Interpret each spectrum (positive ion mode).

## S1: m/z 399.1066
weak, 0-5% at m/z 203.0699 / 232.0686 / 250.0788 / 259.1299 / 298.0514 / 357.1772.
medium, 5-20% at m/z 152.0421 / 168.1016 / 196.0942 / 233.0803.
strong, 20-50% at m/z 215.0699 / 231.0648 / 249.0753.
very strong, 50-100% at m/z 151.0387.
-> [M+H]+ of C21H18O8; a weak lead is Mitorubrinol, Cc1cc(O)cc(O)c1C(=O)OC1(C)C(=O)C=C2C=C(C=CCO)OC=C2C1=O or something close to it. Eluted at 265 s.
Chance of each structure: Mitorubrinol, Cc1cc(O)cc(O)c1C(=O)OC1(C)C(=O)C=C2C=C(C=CCO)OC=C2C1=O as [M+H]+: 0.40; Montagnuphilone A, Cc1cc(O)cc(O)c1C(=O)OC1CC2=C(COC(C=CC(=O)O)=C2)C(=O)C1(C)O as [M+H-H2O]+: 0.04; none of these: 0.56
Peak formulas, by exact mass: 151.0387 C8H7O3+; 215.0699 C13H11O3+ (loss of C8H8O5); 231.0648 C13H11O4+ (loss of C8H8O4); 233.0803 C13H13O4+ (loss of C8H6O4); 249.0753 C13H13O5+ (loss of C8H6O3)

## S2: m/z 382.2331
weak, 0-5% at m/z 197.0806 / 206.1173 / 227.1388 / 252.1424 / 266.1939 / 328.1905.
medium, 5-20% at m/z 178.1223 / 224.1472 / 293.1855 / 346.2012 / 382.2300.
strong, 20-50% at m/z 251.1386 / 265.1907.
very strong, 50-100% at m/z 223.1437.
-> Tentative formulas, best first: C19H32N3O5+ 0.45. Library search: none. Eluted at 257 s.

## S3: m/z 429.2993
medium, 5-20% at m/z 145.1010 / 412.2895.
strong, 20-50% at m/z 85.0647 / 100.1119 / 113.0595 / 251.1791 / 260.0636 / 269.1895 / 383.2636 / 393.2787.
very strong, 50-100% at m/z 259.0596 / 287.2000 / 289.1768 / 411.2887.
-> Ion C27H41O4+, likely [M+H]+ of C27H40O4; structure open. Eluted at 268 s.
Peak formulas, by exact mass: 85.0647 C5H9O+; 113.0595 C6H9O2+; 145.1010 C11H13+; 251.1791 C19H23+ (loss of C8H18O4); 269.1895 C19H25O+ (loss of C8H16O3); 287.2000 C19H27O2+ (loss of C8H14O2); 393.2787 C27H37O2+ (loss of 2 H2O); 411.2887 C27H39O3+ (loss of H2O)

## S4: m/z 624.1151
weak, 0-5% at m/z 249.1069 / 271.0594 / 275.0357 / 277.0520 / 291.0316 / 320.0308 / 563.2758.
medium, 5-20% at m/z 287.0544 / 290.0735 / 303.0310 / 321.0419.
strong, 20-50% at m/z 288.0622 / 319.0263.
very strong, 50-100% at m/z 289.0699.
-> Ion C30H26NO12S+, likely [M+NH4]+ of C30H22O12S; structure open. Eluted at 259 s.
Peak formulas, by exact mass: 287.0544 C15H11O6+; 288.0622 C15H12O6+•; 289.0699 C15H13O6+; 291.0316 C14H11O5S+; 319.0263 C15H11O6S+; 321.0419 C15H13O6S+

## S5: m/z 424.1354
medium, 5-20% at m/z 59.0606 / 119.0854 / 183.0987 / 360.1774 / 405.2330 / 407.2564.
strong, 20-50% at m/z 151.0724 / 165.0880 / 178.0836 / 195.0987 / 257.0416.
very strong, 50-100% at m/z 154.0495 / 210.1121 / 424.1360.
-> Ion formula probably C21H23NNaO7+. Another ion of the same compound would help confirm this. Eluted at 269 s.
Peak formulas, by exact mass: 119.0854 C9H11+; 151.0724 C7H12NaO2+; 154.0495 C7H8NO3+; 165.0880 C8H14NaO2+; 178.0836 C8H13NNaO2+; 183.0987 C8H16NaO3+; 195.0987 C9H16NaO3+; 210.1121 C11H16NO3+; 257.0416 C12H10NaO5+ (loss of C9H13NO2); 424.1360 C21H23NNaO7+ (precursor)

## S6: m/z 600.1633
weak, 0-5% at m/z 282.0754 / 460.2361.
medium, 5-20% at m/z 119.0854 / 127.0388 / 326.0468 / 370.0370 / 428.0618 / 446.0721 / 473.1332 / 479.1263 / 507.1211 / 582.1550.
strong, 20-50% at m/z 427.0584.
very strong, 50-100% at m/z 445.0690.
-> Small ions: 127.0388 C6H7O3+, 119.0854 C9H11+. Tentative formulas, best first: C28H30N3O10S+ 0.46. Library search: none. Eluted at 274 s.

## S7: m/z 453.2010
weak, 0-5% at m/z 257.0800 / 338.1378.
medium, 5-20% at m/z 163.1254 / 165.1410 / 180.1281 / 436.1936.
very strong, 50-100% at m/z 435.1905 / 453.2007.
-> Ion C25H29N2O6+, likely [M+H]+ of C25H28N2O6; structure open. This scan alone may not settle the call. Eluted at 269 s.
Peak formulas, by exact mass: 435.1905 C25H27N2O5+ (loss of H2O); 453.2007 C25H29N2O6+ (precursor)

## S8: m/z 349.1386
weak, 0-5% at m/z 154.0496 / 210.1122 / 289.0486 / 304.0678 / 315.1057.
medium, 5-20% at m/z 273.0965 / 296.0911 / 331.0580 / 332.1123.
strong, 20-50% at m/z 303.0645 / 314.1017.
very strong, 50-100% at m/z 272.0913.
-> Ion formula probably C17H21N2O6+. Eluted at 258 s.
Peak formulas, by exact mass: 272.0913 C15H14NO4+ (loss of C2H7NO2); 296.0911 C17H14NO4+ (loss of 2 H2O + NH3); 314.1017 C17H16NO5+ (loss of H2O + NH3); 332.1123 C17H18NO6+ (loss of NH3)

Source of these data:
Organism or sample type: Alternaria
MS platform: Q Exactive
Preparation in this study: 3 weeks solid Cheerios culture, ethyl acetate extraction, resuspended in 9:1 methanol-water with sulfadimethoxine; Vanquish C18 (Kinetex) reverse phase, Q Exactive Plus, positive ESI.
Material: fungal culture extract
Extract: ethyl acetate
Method: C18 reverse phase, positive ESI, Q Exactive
Time: 3 weeks
Project: Chemical and Genetic Fungal Diversity
